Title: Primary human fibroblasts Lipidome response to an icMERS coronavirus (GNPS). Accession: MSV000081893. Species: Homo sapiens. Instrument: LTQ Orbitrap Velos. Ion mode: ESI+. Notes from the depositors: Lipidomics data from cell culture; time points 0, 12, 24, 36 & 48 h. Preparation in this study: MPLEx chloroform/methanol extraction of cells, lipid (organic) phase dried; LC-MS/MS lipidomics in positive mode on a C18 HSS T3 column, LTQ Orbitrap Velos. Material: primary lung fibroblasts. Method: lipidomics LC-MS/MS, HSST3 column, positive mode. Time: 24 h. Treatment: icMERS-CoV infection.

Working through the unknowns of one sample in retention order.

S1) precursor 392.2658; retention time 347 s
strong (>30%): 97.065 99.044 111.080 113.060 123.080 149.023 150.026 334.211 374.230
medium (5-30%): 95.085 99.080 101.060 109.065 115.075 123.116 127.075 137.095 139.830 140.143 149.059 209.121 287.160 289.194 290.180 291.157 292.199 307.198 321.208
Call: Low-mass fragments fit 140.143 C9H18N+, 123.116 C9H15+, 109.065 C7H9O+, 101.060 C5H9O2+, 95.085 C7H11+.

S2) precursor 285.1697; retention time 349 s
strong (>30%): 160.976 183.065 [C9H11O4+] 222.968 239.164 [C14H23O3+] 267.158 [C15H23O4+] 285.168 [precursor]
medium (5-30%): 98.984 109.101 [C8H13+] 121.101 [C9H13+] 125.000 137.059 [C8H9O2+] 139.075 [C8H11O2+] 151.075 [C9H11O2+] 151.148 [C11H19+] 155.070 [C8H11O3+] 165.054 165.091 [C10H13O2+] 175.148 [C13H19+] 193.085 197.080 [C10H13O4+] 203.142 [C14H19O+] 207.138 [C13H19O2+] 211.096 [C11H15O4+] 211.168 [C13H23O2+] 221.153 [C14H21O2+] 223.169 [C14H23O2+] 227.175 249.148 [C15H21O3+]
Call: Tentatively Dihydroartemisinin, CC1CCC2C(C)C(O)OC3OC4(C)CCC1C32OO4 (C15H24O5, [M+H]+). This scan alone may not settle the call. Estimated probability 0.51.
Structure candidates for C15H24O5 [M+H]+, most likely first: Dihydroartemisinin, CC1CCC2C(C)C(O)OC3OC4(C)CCC1C32OO4 0.51; CC1CCC2C(C)C(O)OC3OCC4(C)CC1C32OO4 0.11; CC1CCC2C(C)(O)COC3OC4(C)CCC1C32OO4 0.06; something else 0.32

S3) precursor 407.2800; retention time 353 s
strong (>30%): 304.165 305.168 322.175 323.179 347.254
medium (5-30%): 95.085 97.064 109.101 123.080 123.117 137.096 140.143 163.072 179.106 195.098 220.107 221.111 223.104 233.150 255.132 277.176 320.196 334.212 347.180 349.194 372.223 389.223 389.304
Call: Low-mass fragments fit 140.143 C9H18N+, 123.117 C9H15+, 109.101 C8H13+, 95.085 C7H11+.
